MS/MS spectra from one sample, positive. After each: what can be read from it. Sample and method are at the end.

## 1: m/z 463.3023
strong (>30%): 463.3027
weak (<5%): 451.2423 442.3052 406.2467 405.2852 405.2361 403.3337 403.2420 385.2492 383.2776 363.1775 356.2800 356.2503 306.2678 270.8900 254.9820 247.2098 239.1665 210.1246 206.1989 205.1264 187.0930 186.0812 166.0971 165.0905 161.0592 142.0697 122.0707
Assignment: Best ion formula, uncertain: C27H43O6+. This scan alone may not settle the call. tR 388 s.

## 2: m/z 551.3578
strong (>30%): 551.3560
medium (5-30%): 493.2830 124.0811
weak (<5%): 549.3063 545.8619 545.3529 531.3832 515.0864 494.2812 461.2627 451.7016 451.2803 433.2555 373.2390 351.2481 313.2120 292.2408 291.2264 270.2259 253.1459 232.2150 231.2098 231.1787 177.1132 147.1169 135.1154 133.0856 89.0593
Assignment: Best ion formula, uncertain: C31H51O8+. This scan alone may not settle the call. tR 389 s.

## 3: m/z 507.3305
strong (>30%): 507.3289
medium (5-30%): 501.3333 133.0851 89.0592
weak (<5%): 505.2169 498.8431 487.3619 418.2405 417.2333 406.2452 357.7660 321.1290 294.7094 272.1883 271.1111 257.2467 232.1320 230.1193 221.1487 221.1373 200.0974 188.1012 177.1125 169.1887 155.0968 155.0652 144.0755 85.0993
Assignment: Best ion formula, uncertain: C27H48NaO7+. This ion alone may not settle the call. tR 390 s.

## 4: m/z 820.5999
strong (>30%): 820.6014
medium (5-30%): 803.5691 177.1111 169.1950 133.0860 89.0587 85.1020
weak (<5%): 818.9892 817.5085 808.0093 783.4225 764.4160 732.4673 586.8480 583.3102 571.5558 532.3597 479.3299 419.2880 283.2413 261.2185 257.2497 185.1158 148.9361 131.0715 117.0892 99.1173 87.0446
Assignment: Tentatively CCCCCCCCCCCCOCCOCCOCCOCCOCCOCCOCCOCCOCCOCCOCCOCCOCCOCCO or a related isomer (C40H82O15, [M+NH4]+). Confidence 0.50. tR 392 s.
Structure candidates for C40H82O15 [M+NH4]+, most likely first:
- CCCCCCCCCCCCOCCOCCOCCOCCOCCOCCOCCOCCOCCOCCOCCOCCOCCOCCO: 0.40
- CCCCCCOCCOCCOCCOCCOCCOCCOCCOCCOCCOCCOCCOCCOCCOCCOCCCCCC: 0.16
- something else: 0.44
Fragment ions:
- 85.1020 C6H13+
- 87.0446 C4H7O2+
- 89.0587 C4H9O2+
- 99.1173 C7H15+
- 117.0892 C6H13O2+
- 133.0860 C6H13O3+
- 169.1950 C12H25+
- 185.1158 C10H17O3+
- 261.2185 C18H29O+
- 283.2413 C21H31+
- 419.2880 C29H39O2+
- 803.5691 C40H83O15+ loss of NH3
- 820.6014 precursor

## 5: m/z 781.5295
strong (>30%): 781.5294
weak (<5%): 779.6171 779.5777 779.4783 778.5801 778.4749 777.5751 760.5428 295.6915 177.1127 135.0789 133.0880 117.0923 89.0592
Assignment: Best ion formula, uncertain: C38H78NaO14+. This ion alone may not settle the call. tR 393 s.

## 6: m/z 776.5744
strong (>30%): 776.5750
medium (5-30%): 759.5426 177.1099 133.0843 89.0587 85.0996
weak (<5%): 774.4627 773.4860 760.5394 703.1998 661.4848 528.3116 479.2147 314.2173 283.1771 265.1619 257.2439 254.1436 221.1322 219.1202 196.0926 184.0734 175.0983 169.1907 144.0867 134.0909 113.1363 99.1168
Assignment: Tentatively CCCCCCCCCCCCOCCOCCOCCOCCOCCOCCOCCOCCOCCOCCOCCOCCOCCO or a related isomer (C38H78O14, [M+NH4]+). Likely class: Organooxygen compounds. Confidence 0.51. tR 393 s.
Structure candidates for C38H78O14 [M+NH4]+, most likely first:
- CCCCCCCCCCCCOCCOCCOCCOCCOCCOCCOCCOCCOCCOCCOCCOCCOCCO: 0.37
- something else: 0.63
Fragment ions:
- 85.0996 C6H13+
- 89.0587 C4H9O2+
- 99.1168 C7H15+
- 133.0843 C6H13O3+
- 184.0734 C12H10NO+
- 219.1202 C10H19O5+
- 221.1322 C17H17+
- 257.2439 C16H33O2+
- 265.1619 C12H25O6+
- 661.4848 C36H69O10+ loss of C2H13NO4
- 759.5426 C38H79O14+ loss of NH3
- 760.5394 C37H78NO14+ loss of CH4
- 776.5750 precursor

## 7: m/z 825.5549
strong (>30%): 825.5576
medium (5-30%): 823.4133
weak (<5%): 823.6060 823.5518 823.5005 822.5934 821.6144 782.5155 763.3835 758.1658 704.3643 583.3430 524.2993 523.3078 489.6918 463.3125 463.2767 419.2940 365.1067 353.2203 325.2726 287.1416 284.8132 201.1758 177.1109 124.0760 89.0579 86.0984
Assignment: Best ion formula, uncertain: C40H82NaO15+. This ion alone may not settle the call. tR 393 s.

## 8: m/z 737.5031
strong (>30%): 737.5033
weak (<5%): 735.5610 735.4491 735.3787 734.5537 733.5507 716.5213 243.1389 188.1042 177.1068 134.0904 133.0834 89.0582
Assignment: Best ion formula, uncertain: C36H74NaO13+. This ion alone may not settle the call. tR 394 s.

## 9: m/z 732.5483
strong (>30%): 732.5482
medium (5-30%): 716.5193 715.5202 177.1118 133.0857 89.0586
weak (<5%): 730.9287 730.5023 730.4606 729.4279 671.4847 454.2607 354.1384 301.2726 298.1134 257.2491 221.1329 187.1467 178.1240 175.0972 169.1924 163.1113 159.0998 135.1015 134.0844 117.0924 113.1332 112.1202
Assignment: Tentatively CCCCCCCCCCCCOCCOCCOCCOCCOCCOCCOCCOCCOCCOCCOCCOCCO or a related isomer (C36H74O13, [M+NH4]+). Confidence 0.51. tR 394 s.
Structure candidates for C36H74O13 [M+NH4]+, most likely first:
- CCCCCCCCCCCCOCCOCCOCCOCCOCCOCCOCCOCCOCCOCCOCCOCCO: 0.42
- something else: 0.58
Fragment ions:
- 89.0586 C4H9O2+
- 113.1332 C8H17+
- 133.0857 C6H13O3+
- 135.1015 C6H15O3+
- 159.0998 C8H15O3+
- 163.1113 C11H15O+
- 169.1924 C12H25+
- 175.0972 C8H15O4+
- 187.1467 C14H19+
- 221.1329 C17H17+
- 298.1134 C10H20NO9+
- 301.2726 C18H37O3+
- 354.1384 C13H24NO10+
- 671.4847 C34H71O12+ loss of C2H7NO
- 715.5202 C36H75O13+ loss of NH3
- 732.5482 precursor

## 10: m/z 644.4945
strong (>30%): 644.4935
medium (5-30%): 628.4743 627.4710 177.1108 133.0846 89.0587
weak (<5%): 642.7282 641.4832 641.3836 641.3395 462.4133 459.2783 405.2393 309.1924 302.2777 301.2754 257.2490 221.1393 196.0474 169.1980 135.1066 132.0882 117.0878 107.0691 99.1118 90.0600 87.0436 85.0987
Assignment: The ion is C32H70NO11+. This scan alone may not settle the call. Confidence 0.90. tR 395 s.
Fragment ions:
- 87.0436 C4H7O2+
- 89.0587 C4H9O2+
- 107.0691 C4H11O3+
- 133.0846 C6H13O3+
- 459.2783 C20H43O11+ loss of C12H27N
- 462.4133 C26H56NO5+ loss of C6H14O6
- 644.4935 precursor

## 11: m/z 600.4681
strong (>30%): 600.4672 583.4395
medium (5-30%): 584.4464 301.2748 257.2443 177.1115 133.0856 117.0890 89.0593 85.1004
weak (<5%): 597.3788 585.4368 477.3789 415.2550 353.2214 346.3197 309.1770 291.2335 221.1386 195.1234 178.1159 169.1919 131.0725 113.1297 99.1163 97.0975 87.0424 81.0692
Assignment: Tentatively Polidocanol, CCCCCCCCCCCCOCCOCCOCCOCCOCCOCCOCCOCCOCCO or a related isomer (C30H62O10, [M+NH4]+). Likely class: Organooxygen compounds. Confidence 0.54. tR 396 s.
Structure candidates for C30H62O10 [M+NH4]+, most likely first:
- Polidocanol, CCCCCCCCCCCCOCCOCCOCCOCCOCCOCCOCCOCCOCCO: 0.54
- something else: 0.46
Fragment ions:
- 81.0692 C6H9+
- 85.1004 C6H13+
- 87.0424 C4H7O2+
- 89.0593 C4H9O2+
- 99.1163 C7H15+
- 117.0890 C6H13O2+
- 133.0856 C6H13O3+
- 221.1386 C10H21O5+
- 257.2443 C16H33O2+
- 415.2550 C18H39O10+ loss of C12H27N
- 583.4395 C30H63O10+ loss of NH3
- 600.4672 precursor

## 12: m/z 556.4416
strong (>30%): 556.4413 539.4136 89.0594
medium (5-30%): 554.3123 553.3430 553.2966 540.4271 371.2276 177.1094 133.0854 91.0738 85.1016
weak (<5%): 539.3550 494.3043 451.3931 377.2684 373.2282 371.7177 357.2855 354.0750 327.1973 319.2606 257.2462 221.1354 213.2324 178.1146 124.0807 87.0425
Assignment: [M+NH4]+ of C28H58O9; probably Octaethylene glycol monododecyl ether, CCCCCCCCCCCCOCCOCCOCCOCCOCCOCCOCCOCCO or a near isomer. Confidence 0.83. tR 399 s.
Structure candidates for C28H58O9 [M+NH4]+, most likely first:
- Octaethylene glycol monododecyl ether, CCCCCCCCCCCCOCCOCCOCCOCCOCCOCCOCCOCCO: 0.83
- something else: 0.17
Fragment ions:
- 85.1016 C6H13+
- 87.0425 C4H7O2+
- 89.0594 C4H9O2+
- 91.0738 C4H11O2+
- 133.0854 C6H13O3+
- 221.1354 C10H21O5+
- 257.2462 C16H33O2+
- 327.1973 C14H31O8+
- 371.2276 C16H35O9+ loss of C12H27N
- 539.4136 C28H59O9+ loss of NH3
- 556.4413 precursor

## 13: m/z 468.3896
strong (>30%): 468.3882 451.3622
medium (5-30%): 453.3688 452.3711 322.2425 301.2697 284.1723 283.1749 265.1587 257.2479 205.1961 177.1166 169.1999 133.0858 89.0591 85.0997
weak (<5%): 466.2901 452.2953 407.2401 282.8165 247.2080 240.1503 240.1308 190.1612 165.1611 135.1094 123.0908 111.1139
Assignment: Best ion formula, uncertain: C24H54NO7+. This scan alone may not settle the call. Confidence 0.73. tR 399 s.
Structure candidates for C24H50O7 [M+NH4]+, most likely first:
- Hexaethylene glycol monododecyl ether, CCCCCCCCCCCCOCCOCCOCCOCCOCCOCCO: 0.24
- something else: 0.76
Fragment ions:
- 85.0997 C6H13+
- 205.1961 C15H25+
- 257.2479 C16H33O2+
- 283.1749 C12H27O7+ loss of C12H27N
- 451.3622 C24H51O7+ loss of NH3
- 468.3882 precursor

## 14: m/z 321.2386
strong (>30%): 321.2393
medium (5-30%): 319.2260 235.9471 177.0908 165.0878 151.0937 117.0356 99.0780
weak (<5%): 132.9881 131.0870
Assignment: Best ion formula, uncertain: C18H34NaO3+. This scan alone may not settle the call. tR 403 s.

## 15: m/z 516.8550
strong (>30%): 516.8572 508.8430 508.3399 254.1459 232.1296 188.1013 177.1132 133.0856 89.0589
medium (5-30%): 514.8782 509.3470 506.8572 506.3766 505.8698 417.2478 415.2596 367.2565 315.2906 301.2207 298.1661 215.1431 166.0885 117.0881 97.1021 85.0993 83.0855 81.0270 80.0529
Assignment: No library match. Formula: undetermined. Low-mass fragments fit 97.1021 C7H13+, 89.0589 C4H9O2+, 85.0993 C6H13+, 83.0855 C6H11+. tR 406 s.

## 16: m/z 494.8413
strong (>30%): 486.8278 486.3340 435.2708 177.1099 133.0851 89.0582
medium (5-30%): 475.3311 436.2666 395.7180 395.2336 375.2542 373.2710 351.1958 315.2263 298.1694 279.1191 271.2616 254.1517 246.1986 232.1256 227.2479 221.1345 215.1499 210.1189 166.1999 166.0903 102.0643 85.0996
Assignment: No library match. Formula: undetermined. Low-mass fragments fit 102.0643 C3H8N3O+, 89.0582 C4H9O2+, 85.0996 C6H13+. tR 407 s.

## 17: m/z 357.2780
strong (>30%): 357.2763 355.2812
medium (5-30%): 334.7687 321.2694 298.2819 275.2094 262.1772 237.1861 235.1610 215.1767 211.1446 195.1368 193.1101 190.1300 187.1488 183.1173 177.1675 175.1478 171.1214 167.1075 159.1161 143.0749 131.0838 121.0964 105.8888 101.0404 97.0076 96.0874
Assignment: The ion is C24H37O2+. This scan alone may not settle the call. tR 407 s.

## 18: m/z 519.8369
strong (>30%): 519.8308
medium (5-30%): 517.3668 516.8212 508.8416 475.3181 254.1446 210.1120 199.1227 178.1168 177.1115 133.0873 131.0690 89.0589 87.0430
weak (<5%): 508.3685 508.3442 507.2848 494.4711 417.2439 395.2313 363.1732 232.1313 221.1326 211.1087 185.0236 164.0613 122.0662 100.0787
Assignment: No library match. Formula: undetermined. Low-mass fragments fit 89.0589 C4H9O2+, 87.0430 C4H7O2+. tR 408 s.

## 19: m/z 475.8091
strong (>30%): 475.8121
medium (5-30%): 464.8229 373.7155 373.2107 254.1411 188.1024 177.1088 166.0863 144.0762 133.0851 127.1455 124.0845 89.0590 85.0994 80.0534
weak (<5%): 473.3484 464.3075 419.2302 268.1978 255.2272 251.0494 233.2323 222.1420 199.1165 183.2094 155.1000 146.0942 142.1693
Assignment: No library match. Formula: undetermined. Low-mass fragments fit 89.0590 C4H9O2+, 85.0994 C6H13+. tR 408 s.

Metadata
Source: Homo sapiens
Acquired on: maXis impact HD
Study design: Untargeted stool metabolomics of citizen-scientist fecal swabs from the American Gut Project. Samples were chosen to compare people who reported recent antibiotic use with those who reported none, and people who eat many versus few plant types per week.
Run details: extract: 90% ethanol-water; method: reverse-phase C18 LC-MS, maXis Impact HD qTOF; material: stool (fecal swab)
Title: American Gut Phase 1 - Metabolomics
Keywords: human, stool, fecal, metabolome
